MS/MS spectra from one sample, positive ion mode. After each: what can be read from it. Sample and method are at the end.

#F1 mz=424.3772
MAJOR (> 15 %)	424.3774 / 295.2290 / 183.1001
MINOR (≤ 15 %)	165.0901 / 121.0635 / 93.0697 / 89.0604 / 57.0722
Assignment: Best ion formula, uncertain: C26H50NO3+. Observed at 238 s.
Fragment ions: 424.3774 = C26H50NO3+ (precursor); 183.1001 = C10H15O3+; 165.0901 = C10H13O2+; 121.0635 = C8H9O+

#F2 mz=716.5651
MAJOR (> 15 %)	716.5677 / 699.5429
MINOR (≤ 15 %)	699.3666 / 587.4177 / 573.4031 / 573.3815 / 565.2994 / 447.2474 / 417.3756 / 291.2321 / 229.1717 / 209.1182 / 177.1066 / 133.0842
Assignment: Best ion formula, uncertain: C40H78NO9+. The call may need more than this one scan. Observed at 246 s.

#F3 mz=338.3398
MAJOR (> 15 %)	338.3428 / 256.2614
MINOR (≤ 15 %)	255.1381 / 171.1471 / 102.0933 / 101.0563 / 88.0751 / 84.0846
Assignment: Best ion formula, uncertain: C22H44NO+. This scan alone may not settle the call. Observed at 250 s.
Fragment ions: 338.3428 = C22H44NO+ (precursor); 256.2614 = C16H34NO+ (loss of C6H10)
Possible structures for C22H43NO [M+H]+ (probability): N-cyclohexylhexadecanamide, CCCCCCCCCCCCCCCC(=O)NC1CCCCC1 (18%); other (82%)

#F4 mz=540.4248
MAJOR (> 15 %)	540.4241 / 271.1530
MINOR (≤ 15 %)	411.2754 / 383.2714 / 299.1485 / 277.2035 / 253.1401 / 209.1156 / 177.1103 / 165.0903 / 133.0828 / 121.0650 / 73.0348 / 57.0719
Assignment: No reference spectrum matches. Ranked ion formulas (unconfirmed): C31H58NO6+ (score 0.78, explains 63%). Under C31H58NO6+: assigned ions: 411.2754 C23H39O6+, 299.1485 C15H23O6+, 271.1530 C14H23O5+, 209.1156 C12H17O3+, 165.0903 C10H13O2+, 121.0650 C8H9O+. Observed at 251 s.

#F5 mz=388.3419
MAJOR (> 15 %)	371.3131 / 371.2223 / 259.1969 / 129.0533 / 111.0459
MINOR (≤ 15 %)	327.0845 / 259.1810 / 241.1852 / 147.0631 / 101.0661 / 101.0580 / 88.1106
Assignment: Best ion formula, uncertain: C22H46NO4+. The call may need more than this one scan. Observed at 253 s.
Fragment ions: 371.3131 = C22H43O4+ (loss of NH3); 129.0533 = C6H9O3+
Possible structures for C22H42O4 [M+NH4]+ (probability): Dioctyl adipate, CCCCCCCCOC(=O)CCCCC(=O)OCCCCCCCC (23%); Di(2-ethylhexyl) adipate, CCCCC(CC)COC(=O)CCCCC(=O)OCC(CC)CCCC (5%); other (72%)

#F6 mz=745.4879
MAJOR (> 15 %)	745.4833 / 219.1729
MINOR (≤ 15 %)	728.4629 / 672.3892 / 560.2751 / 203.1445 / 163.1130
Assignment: [M+NH4]+ of C44H61N3O6; best candidate, uncertain: CC(C)(C)c1cc(Cn2c(=O)n(Cc3cc(C(C)(C)C)c(O)c(C(C)(C)C)c3)c(=O)n(Cc3cc(C(C)(C)C)c(O)c(C(C)(C)C)c3)c2=O)ccc1O. Likely class: Benzene and substituted derivatives. Observed at 256 s.
Fragment ions: 745.4833 = C44H65N4O6+ (precursor); 728.4629 = C44H62N3O6+ (loss of NH3); 219.1729 = C15H23O+
Possible structures for C44H61N3O6 [M+NH4]+ (probability): CC(C)(C)c1cc(Cn2c(=O)n(Cc3cc(C(C)(C)C)c(O)c(C(C)(C)C)c3)c(=O)n(Cc3cc(C(C)(C)C)c(O)c(C(C)(C)C)c3)c2=O)ccc1O (67%); other (33%)

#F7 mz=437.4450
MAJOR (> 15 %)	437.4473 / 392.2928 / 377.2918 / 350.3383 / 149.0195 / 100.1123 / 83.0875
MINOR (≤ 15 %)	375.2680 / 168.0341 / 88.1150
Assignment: Best ion formula, uncertain: C28H57N2O+. This scan alone may not settle the call. Observed at 266 s.

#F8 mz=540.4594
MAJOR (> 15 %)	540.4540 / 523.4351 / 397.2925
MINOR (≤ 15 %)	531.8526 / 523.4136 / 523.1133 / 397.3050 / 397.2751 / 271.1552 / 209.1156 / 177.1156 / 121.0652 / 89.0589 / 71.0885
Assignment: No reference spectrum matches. Ranked ion formulas (unconfirmed): C32H62NO5+ (score 0.73, explains 56%). If right, neutral C32H58O5, [M+NH4]+. Under C32H62NO5+: fragments: 523.4351 C32H59O5+, 397.2925 C23H41O5+, 209.1156 C12H17O3+, 121.0652 C8H9O+. Observed at 274 s.

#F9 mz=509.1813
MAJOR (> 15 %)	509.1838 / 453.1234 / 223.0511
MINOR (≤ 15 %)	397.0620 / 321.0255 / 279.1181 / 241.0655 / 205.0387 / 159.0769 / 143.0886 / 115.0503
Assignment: Reads as metal adduct ion. Observed at 283 s.

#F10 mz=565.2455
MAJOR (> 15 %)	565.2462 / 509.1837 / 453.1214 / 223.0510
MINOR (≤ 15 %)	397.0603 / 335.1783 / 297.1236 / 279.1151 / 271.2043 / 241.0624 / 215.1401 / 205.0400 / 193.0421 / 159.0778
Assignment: Best ion formula, uncertain: C29H43O7P2+. Observed at 284 s.
Fragment ions: 565.2462 = C29H43O7P2+ (precursor); 509.1837 = C25H35O7P2+ (loss of C4H8); 453.1214 = C21H27O7P2+; 397.0603 = C17H19O7P2+; 335.1783 = C26H23+; 271.2043 = C19H27O+; 223.0510 = C11H12O3P+

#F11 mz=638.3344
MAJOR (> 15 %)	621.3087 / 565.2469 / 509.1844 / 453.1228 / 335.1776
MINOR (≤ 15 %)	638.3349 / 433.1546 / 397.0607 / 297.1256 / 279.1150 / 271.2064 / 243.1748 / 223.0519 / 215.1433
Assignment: Best ion formula, uncertain: C33H54NO7P2+. Observed at 284 s.
Fragment ions: 638.3349 = C33H54NO7P2+ (precursor); 621.3087 = C33H51O7P2+ (loss of NH3); 565.2469 = C29H43O7P2+ (loss of C4H11N); 509.1844 = C25H35O7P2+; 453.1228 = C21H27O7P2+; 397.0607 = C17H19O7P2+; 271.2064 = C19H27O+; 223.0519 = C11H12O3P+
Possible structures for C33H50O7P2 [M+NH4]+ (probability): CC(C)(C)c1ccc(OP2OCC3(CO2)COP(=O)(Oc2ccc(C(C)(C)C)cc2C(C)(C)C)OC3)c(C(C)(C)C)c1 (39%); other (61%)

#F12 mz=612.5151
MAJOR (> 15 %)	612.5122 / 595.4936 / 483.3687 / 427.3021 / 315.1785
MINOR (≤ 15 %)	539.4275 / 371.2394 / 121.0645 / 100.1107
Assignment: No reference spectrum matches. Ranked ion formulas (unconfirmed): C36H70NO6+ (score 0.38, explains 85%). Observed at 291 s.

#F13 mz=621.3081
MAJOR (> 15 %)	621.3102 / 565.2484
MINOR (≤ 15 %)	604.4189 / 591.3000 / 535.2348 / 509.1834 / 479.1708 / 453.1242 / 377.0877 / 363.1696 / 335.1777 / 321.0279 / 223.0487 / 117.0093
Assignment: C33H51O7P2+; most likely C33H50O7P2 as [M+H]+. No structure assigned. This scan alone may not settle the call. Observed at 294 s.
Fragment ions: 621.3102 = C33H51O7P2+ (precursor); 591.3000 = C32H49O6P2+ (loss of CH2O); 565.2484 = C29H43O7P2+ (loss of C4H8); 535.2348 = C28H41O6P2+ (loss of C5H10O); 509.1834 = C25H35O7P2+; 479.1708 = C24H33O6P2+; 321.0279 = C11H15O7P2+; 223.0487 = C4H17O6P2+
Possible structures for C33H50O7P2 [M+H]+ (probability): CC(C)(C)c1ccc(OP2OCC3(CO2)COP(=O)(Oc2ccc(C(C)(C)C)cc2C(C)(C)C)OC3)c(C(C)(C)C)c1 (29%); CC(C)(C)c1ccc(OP2(=O)OCC3(CO2)COP(=O)(c2ccc(C(C)(C)C)cc2C(C)(C)C)OC3)c(C(C)(C)C)c1 (in silico) (3%); other (68%)

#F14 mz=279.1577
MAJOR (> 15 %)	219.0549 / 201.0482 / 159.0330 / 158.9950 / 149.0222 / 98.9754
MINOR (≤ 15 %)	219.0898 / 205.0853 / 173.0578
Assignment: Likely calcium adduct ion: CaC10H27N2O4+. Observed at 299 s.

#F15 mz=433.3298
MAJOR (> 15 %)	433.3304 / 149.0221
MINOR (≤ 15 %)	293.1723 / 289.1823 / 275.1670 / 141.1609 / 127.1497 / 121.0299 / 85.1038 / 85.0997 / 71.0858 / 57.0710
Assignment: Composition C27H45O4+; not identified further. This scan alone may not settle the call. Observed at 302 s.

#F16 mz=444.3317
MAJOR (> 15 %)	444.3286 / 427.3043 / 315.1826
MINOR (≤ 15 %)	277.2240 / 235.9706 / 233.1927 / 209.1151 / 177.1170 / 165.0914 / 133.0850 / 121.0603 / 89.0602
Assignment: Tentatively CC(C)(C)CC(C)(C)c1ccc(OCCOCCOCCOCCOCCO)cc1 or a related isomer (C24H42O6, [M+NH4]+). Likely class: Benzene and substituted derivatives. Observed at 304 s.
Fragment ions: 444.3286 = C24H46NO6+ (precursor); 427.3043 = C24H43O6+ (loss of NH3); 165.0914 = C10H13O2+
Possible structures for C24H42O6 [M+NH4]+ (probability): CC(C)(C)CC(C)(C)c1ccc(OCCOCCOCCOCCOCCO)cc1 (44%); other (56%)

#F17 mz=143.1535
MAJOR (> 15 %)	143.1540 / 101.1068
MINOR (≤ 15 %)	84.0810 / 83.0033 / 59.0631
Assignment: C8H19N2+; most likely C8H18N2 as [M+H]+. No structure assigned. Likely class: Organonitrogen compounds. Observed at 306 s.
Fragment ions: 143.1540 = C8H19N2+ (precursor); 101.1068 = C5H13N2+ (loss of C3H6); 84.0810 = C5H10N+ (loss of C3H9N)
Possible structures for C8H18N2 [M+H]+ (probability): N,N'-di(propan-2-yl)ethene-1,2-diamine, CC(C)NC=CNC(C)C (6%); N,N'-di(propan-2-yl)ethanimidamide, CC(=NC(C)C)NC(C)C (6%); other (88%)

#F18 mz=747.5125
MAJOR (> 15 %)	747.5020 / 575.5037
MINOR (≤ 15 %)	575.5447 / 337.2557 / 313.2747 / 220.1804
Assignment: C40H76O10P+; most likely C40H75O10P as [M+H]+. No structure assigned. Observed at 318 s.
Fragment ions: 575.5037 = C37H67O4+

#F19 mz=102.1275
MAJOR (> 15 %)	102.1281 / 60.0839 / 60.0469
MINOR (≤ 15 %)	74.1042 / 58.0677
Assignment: Best ion formula, uncertain: C6H16N+. Observed at 319 s.

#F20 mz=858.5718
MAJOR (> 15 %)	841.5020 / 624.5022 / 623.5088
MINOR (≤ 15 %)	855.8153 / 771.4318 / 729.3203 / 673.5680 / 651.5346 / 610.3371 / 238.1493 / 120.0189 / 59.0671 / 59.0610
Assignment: Best ion formula, uncertain: C50H76N5O7+. Another ion of the same compound would help confirm this. Observed at 321 s.
Fragment ions: 673.5680 = C45H73N2O2+; 624.5022 = C34H66N5O5+; 623.5088 = C35H67N4O5+; 59.0610 = C2H7N2+

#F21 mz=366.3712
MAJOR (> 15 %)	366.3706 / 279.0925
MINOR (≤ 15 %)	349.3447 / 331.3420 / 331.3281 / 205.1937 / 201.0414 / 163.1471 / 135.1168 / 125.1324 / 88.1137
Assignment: Best ion formula, uncertain: C24H48NO+. Observed at 322 s.

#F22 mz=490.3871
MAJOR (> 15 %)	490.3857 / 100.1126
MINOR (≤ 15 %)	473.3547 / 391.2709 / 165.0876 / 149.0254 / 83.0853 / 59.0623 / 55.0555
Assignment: C30H52NO4+; most likely C30H51NO4 as [M+H]+. No structure assigned. Observed at 323 s.
Fragment ions: 490.3857 = C30H52NO4+ (precursor); 391.2709 = C23H37NO4+•; 100.1126 = C6H14N+; 83.0853 = C6H11+

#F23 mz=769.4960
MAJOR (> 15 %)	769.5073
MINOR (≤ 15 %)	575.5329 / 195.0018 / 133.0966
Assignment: Best ion formula, uncertain: C40H75NaO10P+. Observed at 324 s.
Fragment ions: 195.0018 = C3H9NaO6P+

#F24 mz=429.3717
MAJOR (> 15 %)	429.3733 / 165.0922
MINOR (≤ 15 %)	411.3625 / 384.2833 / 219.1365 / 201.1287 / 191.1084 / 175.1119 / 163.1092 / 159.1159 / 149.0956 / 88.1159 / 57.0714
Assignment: Best ion formula, uncertain: C29H49O2+. Observed at 325 s.

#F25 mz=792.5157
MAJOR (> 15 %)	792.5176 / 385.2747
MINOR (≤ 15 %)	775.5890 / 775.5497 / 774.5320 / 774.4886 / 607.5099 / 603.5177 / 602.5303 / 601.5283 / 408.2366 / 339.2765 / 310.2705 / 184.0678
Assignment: Tentatively the lipid PS O-38:7 (C44H74NO9P, [M+H]+). Observed at 326 s.
Fragment ions: 792.5176 = C44H75NO9P+ (precursor); 602.5303 = C42H68NO+; 408.2366 = C22H34NO6+

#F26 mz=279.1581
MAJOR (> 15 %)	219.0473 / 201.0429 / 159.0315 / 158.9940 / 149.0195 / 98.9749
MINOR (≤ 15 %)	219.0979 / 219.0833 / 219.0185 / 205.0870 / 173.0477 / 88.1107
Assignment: Likely calcium adduct ion: CaC10H27N2O4+. Observed at 327 s.

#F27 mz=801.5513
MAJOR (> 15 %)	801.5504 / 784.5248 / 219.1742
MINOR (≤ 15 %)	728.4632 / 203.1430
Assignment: [M+NH4]+ of C48H69N3O6; best candidate, uncertain: Irganox 3114, CC(C)(C)c1cc(Cn2c(=O)n(Cc3cc(C(C)(C)C)c(O)c(C(C)(C)C)c3)c(=O)n(Cc3cc(C(C)(C)C)c(O)c(C(C)(C)C)c3)c2=O)cc(C(C)(C)C)c1O. Likely class: Benzene and substituted derivatives. Observed at 334 s.
Fragment ions: 801.5504 = C48H73N4O6+ (precursor); 784.5248 = C48H70N3O6+ (loss of NH3); 219.1742 = C15H23O+
Possible structures for C48H69N3O6 [M+NH4]+ (probability): Irganox 3114, CC(C)(C)c1cc(Cn2c(=O)n(Cc3cc(C(C)(C)C)c(O)c(C(C)(C)C)c3)c(=O)n(Cc3cc(C(C)(C)C)c(O)c(C(C)(C)C)c3)c2=O)cc(C(C)(C)C)c1O (65%); other (35%)

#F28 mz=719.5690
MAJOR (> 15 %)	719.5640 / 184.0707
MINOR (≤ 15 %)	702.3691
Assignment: Composition C39H80N2O7P+; not identified further. This scan alone may not settle the call. Observed at 336 s.

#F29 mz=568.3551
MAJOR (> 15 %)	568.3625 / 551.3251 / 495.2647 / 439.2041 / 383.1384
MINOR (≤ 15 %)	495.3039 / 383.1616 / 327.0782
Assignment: C34H51NO4P+; most likely C34H47O4P as [M+NH4]+. No structure assigned. Observed at 337 s.
Fragment ions: 551.3251 = C34H48O4P+ (loss of NH3); 495.2647 = C30H40O4P+ (loss of C4H11N); 439.2041 = C26H32O4P+; 383.1384 = C22H24O4P+; 327.0782 = C18H16O4P+
Possible structures for C34H47O4P [M+NH4]+ (probability): bis(2,4-ditert-butylphenyl) phenyl phosphate, CC(C)(C)c1ccc(OP(=O)(Oc2ccccc2)Oc2ccc(C(C)(C)C)cc2C(C)(C)C)c(C(C)(C)C)c1 (22%); CC(C)(C)c1ccc(OP(=O)(Oc2ccc(C(C)(C)C)cc2)Oc2ccc(C(C)(C)C)cc2C(C)(C)C)cc1 (in silico) (12%); other (66%)

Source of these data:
Sample origin: Rattus norvegicus
Study design: Rats selectively bred for low (LCR) or high (HCR) running capacity were sampled at rest or after 10 minutes of exercise. Mitochondria isolated from gastrocnemius muscle were profiled by lipidomics-style LC-MS. The design compares exercise versus rest and the two lines.
Sample metadata: treatment: rest (no exercise); method: positive mode; strain: high capacity runner (HCR); material: isolated skeletal muscle mitochondria (gastrocnemius)
Data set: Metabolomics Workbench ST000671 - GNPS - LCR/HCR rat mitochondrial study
Tags: Metabolomics Workbench, ST000671, MS analysis
Accession: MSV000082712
